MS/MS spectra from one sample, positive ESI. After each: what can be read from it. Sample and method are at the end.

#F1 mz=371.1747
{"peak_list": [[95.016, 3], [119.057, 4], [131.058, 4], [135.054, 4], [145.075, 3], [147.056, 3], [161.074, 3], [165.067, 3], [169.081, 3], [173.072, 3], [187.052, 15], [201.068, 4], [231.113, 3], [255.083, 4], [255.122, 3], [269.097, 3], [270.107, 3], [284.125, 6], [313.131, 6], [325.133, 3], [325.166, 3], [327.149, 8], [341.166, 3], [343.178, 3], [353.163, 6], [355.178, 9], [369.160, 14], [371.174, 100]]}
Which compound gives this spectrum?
Precursor loses H2O to 353.163, CO to 343.178, C2H6O to 325.133. No formula scored well. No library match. It comes off at 2.6 min.

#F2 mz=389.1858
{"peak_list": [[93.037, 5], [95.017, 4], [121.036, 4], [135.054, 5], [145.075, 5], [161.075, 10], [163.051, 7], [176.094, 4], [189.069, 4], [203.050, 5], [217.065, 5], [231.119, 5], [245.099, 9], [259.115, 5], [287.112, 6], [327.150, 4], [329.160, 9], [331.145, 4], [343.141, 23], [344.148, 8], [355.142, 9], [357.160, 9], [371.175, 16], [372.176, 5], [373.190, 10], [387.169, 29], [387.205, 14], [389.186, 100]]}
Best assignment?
Precursor loses H2O to 371.175. No formula scored well. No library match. It comes off at 2.6 min.

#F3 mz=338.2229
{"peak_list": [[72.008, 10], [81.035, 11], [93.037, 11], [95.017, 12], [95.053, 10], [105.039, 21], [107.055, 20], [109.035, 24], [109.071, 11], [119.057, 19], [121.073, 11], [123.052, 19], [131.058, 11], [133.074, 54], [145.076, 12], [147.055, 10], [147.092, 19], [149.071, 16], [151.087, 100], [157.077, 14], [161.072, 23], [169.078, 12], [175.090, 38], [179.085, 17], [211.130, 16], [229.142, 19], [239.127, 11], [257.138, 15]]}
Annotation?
Small ions: 151.087 C8H11N2O+, 72.008 C2H2NO2+. No formula scored well. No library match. It comes off at 2.6 min.

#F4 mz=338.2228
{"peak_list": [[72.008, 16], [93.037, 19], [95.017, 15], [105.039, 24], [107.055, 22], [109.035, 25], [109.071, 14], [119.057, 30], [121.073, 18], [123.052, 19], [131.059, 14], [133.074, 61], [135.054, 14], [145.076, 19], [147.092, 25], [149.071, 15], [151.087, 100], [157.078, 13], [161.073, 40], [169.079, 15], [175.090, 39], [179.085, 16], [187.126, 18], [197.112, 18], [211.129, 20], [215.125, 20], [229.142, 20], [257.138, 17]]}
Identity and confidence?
Small ions: 151.087 C8H11N2O+, 72.008 C2H2NO2+. No formula scored well. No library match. It comes off at 2.7 min.

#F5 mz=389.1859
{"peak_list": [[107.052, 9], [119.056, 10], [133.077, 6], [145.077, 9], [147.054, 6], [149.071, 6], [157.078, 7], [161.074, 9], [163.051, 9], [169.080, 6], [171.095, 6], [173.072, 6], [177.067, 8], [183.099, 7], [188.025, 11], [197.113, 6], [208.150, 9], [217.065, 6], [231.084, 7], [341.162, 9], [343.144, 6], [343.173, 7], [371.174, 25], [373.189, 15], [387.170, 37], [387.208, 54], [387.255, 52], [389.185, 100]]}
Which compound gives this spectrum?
Precursor loses H2O to 371.174, C2H6O to 343.144. No formula scored well. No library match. It comes off at 2.7 min.

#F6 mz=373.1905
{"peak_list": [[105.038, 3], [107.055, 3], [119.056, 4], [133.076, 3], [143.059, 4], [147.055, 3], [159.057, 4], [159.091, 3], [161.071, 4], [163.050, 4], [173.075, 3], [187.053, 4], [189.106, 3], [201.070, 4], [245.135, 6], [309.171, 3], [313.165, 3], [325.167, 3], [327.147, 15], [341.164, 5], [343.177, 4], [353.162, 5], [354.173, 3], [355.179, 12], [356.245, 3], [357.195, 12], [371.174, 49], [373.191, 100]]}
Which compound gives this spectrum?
Precursor loses H2O to 355.179, CH4O to 341.164, C2H6O to 327.147. No formula scored well. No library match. It comes off at 2.8 min.

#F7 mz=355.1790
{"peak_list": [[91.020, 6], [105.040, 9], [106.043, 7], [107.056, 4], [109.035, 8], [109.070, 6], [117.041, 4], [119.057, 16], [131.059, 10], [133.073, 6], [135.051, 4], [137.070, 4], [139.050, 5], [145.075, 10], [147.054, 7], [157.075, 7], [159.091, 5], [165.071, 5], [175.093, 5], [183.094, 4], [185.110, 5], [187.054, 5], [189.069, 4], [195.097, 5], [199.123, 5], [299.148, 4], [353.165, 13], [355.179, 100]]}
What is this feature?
No formula scored well. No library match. It comes off at 2.8 min.

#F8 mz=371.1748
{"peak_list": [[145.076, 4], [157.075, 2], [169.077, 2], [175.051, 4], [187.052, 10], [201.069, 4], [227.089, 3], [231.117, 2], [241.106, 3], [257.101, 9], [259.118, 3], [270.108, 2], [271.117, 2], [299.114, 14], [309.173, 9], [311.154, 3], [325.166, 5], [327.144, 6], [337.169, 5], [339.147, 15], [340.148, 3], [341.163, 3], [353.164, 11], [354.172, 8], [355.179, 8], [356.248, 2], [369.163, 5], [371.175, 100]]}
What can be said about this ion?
Precursor loses H2O to 353.164, CH2O to 341.163, CH4O to 339.147, C2H4O2 to 311.154. No formula scored well. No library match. It comes off at 2.8 min.

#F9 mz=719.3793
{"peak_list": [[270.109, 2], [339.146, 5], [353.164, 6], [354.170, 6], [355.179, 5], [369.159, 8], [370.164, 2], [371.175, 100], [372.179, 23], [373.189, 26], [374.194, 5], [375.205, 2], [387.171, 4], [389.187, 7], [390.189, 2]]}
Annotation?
Formula candidates: C34H59N2O12S+, score 0.23. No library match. It comes off at 2.8 min.

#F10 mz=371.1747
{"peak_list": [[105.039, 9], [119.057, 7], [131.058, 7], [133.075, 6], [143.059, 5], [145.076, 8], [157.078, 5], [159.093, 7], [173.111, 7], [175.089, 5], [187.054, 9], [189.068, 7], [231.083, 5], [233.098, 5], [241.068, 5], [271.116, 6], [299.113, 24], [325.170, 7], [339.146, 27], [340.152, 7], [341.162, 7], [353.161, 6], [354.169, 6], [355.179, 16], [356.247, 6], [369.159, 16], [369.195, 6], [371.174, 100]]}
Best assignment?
Precursor loses CH2O to 341.162. No formula scored well. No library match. It comes off at 2.8 min.

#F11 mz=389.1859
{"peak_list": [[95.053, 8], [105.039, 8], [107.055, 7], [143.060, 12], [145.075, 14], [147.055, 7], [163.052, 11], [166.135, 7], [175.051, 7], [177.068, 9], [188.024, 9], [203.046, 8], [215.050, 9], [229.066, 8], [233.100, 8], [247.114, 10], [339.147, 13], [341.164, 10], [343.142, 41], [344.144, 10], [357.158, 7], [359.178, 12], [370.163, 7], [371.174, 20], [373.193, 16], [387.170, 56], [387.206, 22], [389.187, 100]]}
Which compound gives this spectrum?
Precursor loses H2O to 371.174, CH4O to 357.158, C2H6O to 343.142. No formula scored well. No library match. It comes off at 2.8 min.

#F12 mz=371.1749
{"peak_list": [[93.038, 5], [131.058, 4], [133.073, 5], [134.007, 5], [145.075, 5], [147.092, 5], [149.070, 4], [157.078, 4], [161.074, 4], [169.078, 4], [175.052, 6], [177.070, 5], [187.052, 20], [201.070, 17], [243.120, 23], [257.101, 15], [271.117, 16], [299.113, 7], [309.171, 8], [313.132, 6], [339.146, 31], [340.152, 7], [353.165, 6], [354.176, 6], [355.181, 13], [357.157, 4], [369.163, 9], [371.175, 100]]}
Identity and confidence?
Precursor loses H2O to 353.165. No formula scored well. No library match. It comes off at 2.9 min.

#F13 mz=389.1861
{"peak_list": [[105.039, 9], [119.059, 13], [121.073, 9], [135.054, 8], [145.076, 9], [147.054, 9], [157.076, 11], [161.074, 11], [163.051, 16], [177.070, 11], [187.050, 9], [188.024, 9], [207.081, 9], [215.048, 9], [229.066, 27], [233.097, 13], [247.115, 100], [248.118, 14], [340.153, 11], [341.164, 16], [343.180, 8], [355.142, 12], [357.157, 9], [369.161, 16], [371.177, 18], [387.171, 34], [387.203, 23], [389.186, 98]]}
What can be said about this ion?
Formula candidates: C16H29N4O5S+, score 0.08. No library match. It comes off at 2.9 min.

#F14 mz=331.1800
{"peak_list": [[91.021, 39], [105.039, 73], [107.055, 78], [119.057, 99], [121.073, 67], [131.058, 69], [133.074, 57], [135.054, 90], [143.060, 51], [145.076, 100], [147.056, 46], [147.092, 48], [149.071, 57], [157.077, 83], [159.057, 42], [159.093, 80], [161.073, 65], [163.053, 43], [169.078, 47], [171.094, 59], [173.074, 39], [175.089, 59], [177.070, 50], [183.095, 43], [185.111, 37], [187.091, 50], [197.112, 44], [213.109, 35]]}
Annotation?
No formula scored well. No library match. It comes off at 2.9 min.

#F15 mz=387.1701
{"peak_list": [[105.039, 12], [123.053, 11], [145.075, 19], [149.072, 13], [157.079, 10], [159.055, 12, "C9H7N2O+"], [163.051, 22, "C8H7N2O2+"], [171.093, 11], [188.025, 13], [189.029, 13], [191.046, 15, "C9H7N2O3+ (loss of C7H20N2O2S)"], [207.082, 13, "C10H13N3S+•"], [217.101, 10, "C9H17N2O2S+ (loss of C7H10N2O3)"], [247.116, 100], [325.136, 11], [327.147, 11, "C14H23N4O3S+ (loss of C2H4O2)"], [339.143, 11], [341.165, 16, "C15H25N4O3S+ (loss of CH2O2)"], [343.150, 12], [343.175, 19], [353.163, 11], [355.142, 14], [355.178, 23], [369.159, 24, "C16H25N4O4S+ (loss of H2O)"], [371.172, 23], [385.155, 48], [385.189, 21], [387.171, 88, "C16H27N4O5S+ (precursor)"]]}
What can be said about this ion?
Best ion formula, uncertain: C16H27N4O5S+. It comes off at 2.9 min.

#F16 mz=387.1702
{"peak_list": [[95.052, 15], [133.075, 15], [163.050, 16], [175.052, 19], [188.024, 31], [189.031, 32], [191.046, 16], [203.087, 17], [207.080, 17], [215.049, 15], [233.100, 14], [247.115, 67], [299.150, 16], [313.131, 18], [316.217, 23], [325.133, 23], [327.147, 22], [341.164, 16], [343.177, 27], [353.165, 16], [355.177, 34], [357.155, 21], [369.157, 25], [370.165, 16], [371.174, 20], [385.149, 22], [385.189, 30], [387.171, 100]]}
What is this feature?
Precursor loses CH2O2 to 341.164, C2H4O2 to 327.147. No formula scored well. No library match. It comes off at 2.9 min.

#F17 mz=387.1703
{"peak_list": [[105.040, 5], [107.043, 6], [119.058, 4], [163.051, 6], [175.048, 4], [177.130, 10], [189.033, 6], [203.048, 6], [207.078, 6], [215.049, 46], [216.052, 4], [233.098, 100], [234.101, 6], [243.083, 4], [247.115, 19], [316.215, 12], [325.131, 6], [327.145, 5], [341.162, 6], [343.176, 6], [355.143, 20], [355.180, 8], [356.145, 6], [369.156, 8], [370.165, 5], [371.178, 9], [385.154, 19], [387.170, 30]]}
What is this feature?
Precursor loses CH4O to 355.143. Formula candidates: C16H27N4O5S+, score 0.30. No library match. It comes off at 3.0 min.

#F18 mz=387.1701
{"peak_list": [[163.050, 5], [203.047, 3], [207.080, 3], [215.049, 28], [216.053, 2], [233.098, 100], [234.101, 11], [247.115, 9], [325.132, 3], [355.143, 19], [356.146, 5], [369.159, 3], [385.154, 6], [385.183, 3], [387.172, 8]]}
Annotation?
Precursor loses CH4O to 355.143. Formula candidates: C16H27N4O5S+, score 0.11. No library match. It comes off at 3.0 min.

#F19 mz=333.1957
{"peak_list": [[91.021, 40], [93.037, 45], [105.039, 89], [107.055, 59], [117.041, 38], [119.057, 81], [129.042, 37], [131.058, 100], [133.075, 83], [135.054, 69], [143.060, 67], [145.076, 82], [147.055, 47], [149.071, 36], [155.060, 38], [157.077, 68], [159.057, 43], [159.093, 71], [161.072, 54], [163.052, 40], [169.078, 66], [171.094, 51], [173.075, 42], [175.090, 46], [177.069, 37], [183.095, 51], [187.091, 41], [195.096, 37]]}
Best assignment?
Small ions: 143.060 C9H7N2+. No formula scored well. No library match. It comes off at 3.0 min.

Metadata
Species: Sarcophyton glaucum
Acquired on: maXis
Material: soft coral tissue, dried
Method: C18 reverse phase, ESI positive, maXis
Latitude and longitude as deposited: 7.54 N, 134.47 E
Extract: dichloromethane-methanol (1:1)
Genotype: clade D
Data set: Sarcophyton coral samples from Palau
MassIVE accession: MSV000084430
